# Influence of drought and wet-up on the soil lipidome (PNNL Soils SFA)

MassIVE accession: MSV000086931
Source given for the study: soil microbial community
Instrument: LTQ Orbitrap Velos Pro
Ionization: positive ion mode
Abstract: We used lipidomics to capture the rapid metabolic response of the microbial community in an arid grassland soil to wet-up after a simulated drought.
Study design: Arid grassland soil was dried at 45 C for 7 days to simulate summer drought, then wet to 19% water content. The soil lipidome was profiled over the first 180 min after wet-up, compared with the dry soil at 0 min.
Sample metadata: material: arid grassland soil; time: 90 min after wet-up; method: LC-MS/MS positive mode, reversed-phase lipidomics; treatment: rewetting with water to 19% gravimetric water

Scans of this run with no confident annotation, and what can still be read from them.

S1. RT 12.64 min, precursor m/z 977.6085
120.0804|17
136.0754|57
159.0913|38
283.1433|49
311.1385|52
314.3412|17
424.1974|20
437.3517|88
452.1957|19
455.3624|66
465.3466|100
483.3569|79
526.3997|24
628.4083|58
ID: By mass alone: 159.0913 C10H11N2+, 136.0754 C8H10NO+, 120.0804 C8H10N+. Often a marker: 159.0913 (tryptophan immonium), 136.0754 (tyrosine immonium), 120.0804 (phenylalanine immonium); isomers are possible. No confident formula. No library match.

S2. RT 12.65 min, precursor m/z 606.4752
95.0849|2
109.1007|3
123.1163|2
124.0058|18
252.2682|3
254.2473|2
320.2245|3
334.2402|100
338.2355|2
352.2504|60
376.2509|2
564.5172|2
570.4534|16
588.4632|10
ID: C33H68NO6S+; most likely C33H67NO6S as [M+H]+. No structure assigned. Confidence 0.86.
Chance of each structure for C33H67NO6S [M+H]+: 0.07 CC(C)CCCCCCCCCCCC(O)C(=O)NC(CS(=O)(=O)O)C(O)CCCCCCCCCCCC(C)C (in silico) | 0.04 CCCCCCCCCCCCCCC(O)C(=O)NC(CS(=O)(=O)O)C(O)CCCCCCCCCCCCCC | 0.89 not listed
Peak assignments: 124.0058: C2H6NO3S+ | 334.2402: C17H36NO3S+ | 352.2504: C17H38NO4S+ | 570.4534: C33H64NO4S+ loss of 2 H2O | 588.4632: C33H66NO5S+ loss of H2O

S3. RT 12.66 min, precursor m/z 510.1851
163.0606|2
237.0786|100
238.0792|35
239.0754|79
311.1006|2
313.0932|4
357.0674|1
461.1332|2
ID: Tentative formulas, best first: C26H28N3O8+ 0.43. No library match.

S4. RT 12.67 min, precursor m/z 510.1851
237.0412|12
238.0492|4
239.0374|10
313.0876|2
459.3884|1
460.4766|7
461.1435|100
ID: Tentative formulas, best first: C26H28N3O8+ 0.20. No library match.

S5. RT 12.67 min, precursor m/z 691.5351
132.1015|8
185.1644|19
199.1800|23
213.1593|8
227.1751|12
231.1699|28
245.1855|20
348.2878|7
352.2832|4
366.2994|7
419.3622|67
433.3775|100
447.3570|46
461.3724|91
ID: Likely inorganic or metal-containing ion. This scan alone may not settle the call. Confidence 0.78.

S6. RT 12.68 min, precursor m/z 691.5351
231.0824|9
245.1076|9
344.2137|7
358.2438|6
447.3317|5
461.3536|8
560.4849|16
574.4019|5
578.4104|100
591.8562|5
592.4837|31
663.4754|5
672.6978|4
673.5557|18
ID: Likely inorganic or metal-containing ion. This scan alone may not settle the call. Confidence 0.78.

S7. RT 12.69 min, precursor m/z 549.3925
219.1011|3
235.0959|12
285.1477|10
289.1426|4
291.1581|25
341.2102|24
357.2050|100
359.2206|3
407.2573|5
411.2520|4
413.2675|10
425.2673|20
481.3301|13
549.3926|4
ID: Ion formula probably C36H53O4+. Likely class: Prenol lipids. Confidence 0.79.
Peak assignments: 235.0959: C13H15O4+ | 285.1477: C18H21O3+ | 291.1581: C17H23O4+ | 341.2102: C22H29O3+ | 357.2050: C22H29O4+ | 407.2573: C27H35O3+ | 411.2520: C26H35O4+ | 413.2675: C26H37O4+ | 425.2673: C27H37O4+ | 481.3301: C31H45O4+ loss of C5H8 | 549.3926: C36H53O4+ (precursor)

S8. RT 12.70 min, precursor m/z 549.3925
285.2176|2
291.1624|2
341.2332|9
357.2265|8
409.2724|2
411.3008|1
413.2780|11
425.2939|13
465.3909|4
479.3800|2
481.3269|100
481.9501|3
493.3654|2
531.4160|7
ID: Ion formula probably C36H53O4+. This scan alone may not settle the call.

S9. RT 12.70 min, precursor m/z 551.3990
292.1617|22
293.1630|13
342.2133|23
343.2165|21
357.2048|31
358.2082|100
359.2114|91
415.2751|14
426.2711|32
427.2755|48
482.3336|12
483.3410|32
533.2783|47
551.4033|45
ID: Ion formula probably C36H53O4+. The selected precursor is its M+2 isotope peak.

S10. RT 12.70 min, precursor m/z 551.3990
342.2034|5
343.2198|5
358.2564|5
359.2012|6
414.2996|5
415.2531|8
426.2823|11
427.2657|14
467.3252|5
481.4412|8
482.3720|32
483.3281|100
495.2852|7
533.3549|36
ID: Ion formula probably C36H53O4+. The selected precursor is its M+2 isotope peak.

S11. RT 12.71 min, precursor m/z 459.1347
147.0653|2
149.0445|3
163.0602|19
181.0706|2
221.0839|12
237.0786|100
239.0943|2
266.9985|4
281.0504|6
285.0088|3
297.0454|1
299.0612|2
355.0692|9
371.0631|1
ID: Tentative formulas, best first: C18H27N4O6S2+ 0.22. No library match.

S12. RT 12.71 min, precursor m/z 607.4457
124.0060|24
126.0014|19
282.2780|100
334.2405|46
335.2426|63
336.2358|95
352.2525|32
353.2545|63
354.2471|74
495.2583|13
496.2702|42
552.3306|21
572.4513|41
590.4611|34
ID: No confident formula. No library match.

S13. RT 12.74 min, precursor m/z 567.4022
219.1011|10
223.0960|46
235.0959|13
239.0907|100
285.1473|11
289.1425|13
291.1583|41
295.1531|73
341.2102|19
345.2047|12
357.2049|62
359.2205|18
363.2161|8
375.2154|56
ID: [M+H]+ of C36H54O5; a weak lead is Furoadhyperforin B, CCC(C)C(=O)C12C(=O)C3=C(OC(C(C)(C)O)C3)C(CC=C(C)C)(CC(CC=C(C)C)C1(C)CCC=C(C)C)C2=O or something close to it. Likely class: Prenol lipids. Confidence 0.52.
Peak assignments: 219.1011: C13H15O3+ | 223.0960: C12H15O4+ | 235.0959: C13H15O4+ | 239.0907: C12H15O5+ | 285.1473: C18H21O3+ | 289.1425: C17H21O4+ | 291.1583: C17H23O4+ | 295.1531: C16H23O5+ | 341.2102: C22H29O3+ | 345.2047: C21H29O4+ | 357.2049: C22H29O4+ | 359.2205: C22H31O4+ | 363.2161: C21H31O5+ | 375.2154: C22H31O5+

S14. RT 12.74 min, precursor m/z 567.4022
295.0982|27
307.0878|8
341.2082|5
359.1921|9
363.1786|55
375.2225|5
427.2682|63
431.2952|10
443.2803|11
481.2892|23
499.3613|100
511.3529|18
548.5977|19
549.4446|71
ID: Ion formula probably C36H55O5+. This scan alone may not settle the call. Some main peaks are unassigned, so the spectrum may be mixed.

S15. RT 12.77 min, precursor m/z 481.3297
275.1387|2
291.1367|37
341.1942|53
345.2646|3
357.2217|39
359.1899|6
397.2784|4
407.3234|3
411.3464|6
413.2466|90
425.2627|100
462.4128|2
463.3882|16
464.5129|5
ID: Ion formula probably C31H45O4+. This scan alone may not settle the call. Some main peaks are unassigned, so the spectrum may be mixed.

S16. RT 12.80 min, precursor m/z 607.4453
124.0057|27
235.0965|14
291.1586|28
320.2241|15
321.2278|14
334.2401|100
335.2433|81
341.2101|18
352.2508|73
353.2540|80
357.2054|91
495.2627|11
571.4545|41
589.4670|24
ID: Tentative formulas, best first: C38H59N2O4+ 0.23. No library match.

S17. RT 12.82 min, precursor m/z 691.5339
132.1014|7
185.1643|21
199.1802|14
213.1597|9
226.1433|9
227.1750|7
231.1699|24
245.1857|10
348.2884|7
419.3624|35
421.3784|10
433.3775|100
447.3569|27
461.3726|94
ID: By mass alone: 132.1014 C6H14NO2+. Tentative formulas, best first: C39H71N4O6+ 0.25. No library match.

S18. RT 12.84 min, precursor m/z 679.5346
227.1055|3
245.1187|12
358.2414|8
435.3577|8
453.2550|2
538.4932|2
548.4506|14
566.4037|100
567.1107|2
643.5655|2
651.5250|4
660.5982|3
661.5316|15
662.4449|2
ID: Tentative formulas, best first: C36H76N2O7P+ 0.09. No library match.

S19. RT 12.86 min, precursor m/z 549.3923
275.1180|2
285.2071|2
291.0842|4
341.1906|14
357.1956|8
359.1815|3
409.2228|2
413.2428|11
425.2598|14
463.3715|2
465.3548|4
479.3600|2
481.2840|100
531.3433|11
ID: Ion formula probably C36H53O4+. This scan alone may not settle the call. Some main peaks are unassigned, so the spectrum may be mixed.

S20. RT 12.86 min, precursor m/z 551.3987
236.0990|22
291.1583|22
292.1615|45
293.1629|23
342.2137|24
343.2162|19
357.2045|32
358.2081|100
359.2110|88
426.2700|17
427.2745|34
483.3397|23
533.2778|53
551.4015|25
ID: Ion formula probably C36H53O4+. The selected precursor is its M+2 isotope peak.

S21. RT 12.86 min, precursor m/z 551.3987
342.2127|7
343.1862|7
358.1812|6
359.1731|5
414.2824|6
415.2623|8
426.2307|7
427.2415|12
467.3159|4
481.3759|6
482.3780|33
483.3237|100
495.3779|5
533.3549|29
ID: Ion formula probably C36H53O4+. The selected precursor is its M+2 isotope peak. Confidence 0.66.

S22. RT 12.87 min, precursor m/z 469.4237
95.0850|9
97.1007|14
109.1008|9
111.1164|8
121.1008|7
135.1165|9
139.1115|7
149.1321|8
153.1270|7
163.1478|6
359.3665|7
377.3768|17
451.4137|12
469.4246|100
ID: Tentatively the lipid MG 26:1 (C29H56O4, [M+H]+). Confidence 0.61.
Peak assignments: 95.0850: C7H11+ | 97.1007: C7H13+ | 109.1008: C8H13+ | 111.1164: C8H15+ | 121.1008: C9H13+ | 135.1165: C10H15+ | 139.1115: C9H15O+ | 149.1321: C11H17+ | 153.1270: C10H17O+ | 163.1478: C12H19+ | 359.3665: C26H47+ | 377.3768: C26H49O+ loss of C3H8O3 | 451.4137: C29H55O3+ loss of H2O | 469.4246: C29H57O4+ (precursor)

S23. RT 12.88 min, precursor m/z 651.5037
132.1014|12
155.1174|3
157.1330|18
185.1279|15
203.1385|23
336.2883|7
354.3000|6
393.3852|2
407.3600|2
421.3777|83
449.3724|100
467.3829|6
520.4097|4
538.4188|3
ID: By mass alone: 157.1330 C8H17N2O+, 132.1014 C6H14NO2+. No confident formula. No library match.

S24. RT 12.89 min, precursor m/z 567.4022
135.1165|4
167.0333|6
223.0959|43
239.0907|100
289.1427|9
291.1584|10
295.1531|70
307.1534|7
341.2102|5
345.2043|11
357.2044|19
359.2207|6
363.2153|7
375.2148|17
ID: [M+H]+ of C36H54O5; a weak lead is Furoadhyperforin B, CCC(C)C(=O)C12C(=O)C3=C(OC(C(C)(C)O)C3)C(CC=C(C)C)(CC(CC=C(C)C)C1(C)CCC=C(C)C)C2=O or something close to it. Likely class: Prenol lipids. Confidence 0.52.
Peak assignments: 167.0333: C8H7O4+ | 223.0959: C12H15O4+ | 239.0907: C12H15O5+ | 289.1427: C17H21O4+ | 291.1584: C17H23O4+ | 295.1531: C16H23O5+ | 307.1534: C17H23O5+ | 341.2102: C22H29O3+ | 345.2043: C21H29O4+ | 357.2044: C22H29O4+ | 359.2207: C22H31O4+ | 363.2153: C21H31O5+ | 375.2148: C22H31O5+

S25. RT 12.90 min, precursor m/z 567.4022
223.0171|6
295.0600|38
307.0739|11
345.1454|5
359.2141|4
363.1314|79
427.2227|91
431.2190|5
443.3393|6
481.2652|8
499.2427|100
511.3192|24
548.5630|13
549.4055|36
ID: Ion formula C36H55O5+; adduct and structure open. This scan alone may not settle the call. Some main peaks are unassigned, so the spectrum may be mixed.

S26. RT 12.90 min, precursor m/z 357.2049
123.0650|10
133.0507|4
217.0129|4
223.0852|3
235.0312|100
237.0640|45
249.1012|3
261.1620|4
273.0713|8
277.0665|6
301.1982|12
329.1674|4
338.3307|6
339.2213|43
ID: Ion formula C22H29O4+; adduct and structure open. This scan alone may not settle the call. Some main peaks are unassigned, so the spectrum may be mixed.

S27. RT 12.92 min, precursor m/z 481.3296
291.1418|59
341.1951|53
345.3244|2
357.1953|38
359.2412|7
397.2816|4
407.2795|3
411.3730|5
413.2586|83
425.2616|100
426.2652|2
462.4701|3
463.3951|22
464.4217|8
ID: Ion formula probably C31H45O4+. This scan alone may not settle the call. Some main peaks are unassigned, so the spectrum may be mixed.

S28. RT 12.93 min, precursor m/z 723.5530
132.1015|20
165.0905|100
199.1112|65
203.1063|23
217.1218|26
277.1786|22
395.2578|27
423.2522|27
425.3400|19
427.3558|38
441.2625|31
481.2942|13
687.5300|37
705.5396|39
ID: C46H75O6+; most likely C46H74O6 as [M+H]+. No structure assigned. Confidence 0.73.
Peak assignments: 165.0905: C10H13O2+ | 199.1112: C14H15O+ | 203.1063: C13H15O2+ | 217.1218: C14H17O2+ | 277.1786: C17H25O3+ | 395.2578: C26H35O3+ | 423.2522: C27H35O4+ | 425.3400: C29H45O2+ | 427.3558: C29H47O2+ | 441.2625: C27H37O5+ | 481.2942: C30H41O5+ | 687.5300: C46H71O4+ loss of 2 H2O

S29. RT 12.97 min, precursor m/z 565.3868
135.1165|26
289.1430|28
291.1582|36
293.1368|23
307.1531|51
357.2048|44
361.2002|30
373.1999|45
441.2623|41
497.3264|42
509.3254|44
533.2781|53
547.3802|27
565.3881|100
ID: C36H53O5+; most likely C36H52O5 as [M+H]+. No structure assigned. Confidence 0.73.
Peak assignments: 135.1165: C10H15+ | 289.1430: C17H21O4+ | 291.1582: C17H23O4+ | 293.1368: C16H21O5+ | 307.1531: C17H23O5+ | 357.2048: C22H29O4+ | 361.2002: C21H29O5+ | 373.1999: C22H29O5+ | 441.2623: C27H37O5+ | 497.3264: C31H45O5+ loss of C5H8 | 509.3254: C32H45O5+ loss of C4H8 | 565.3881: C36H53O5+ (precursor)
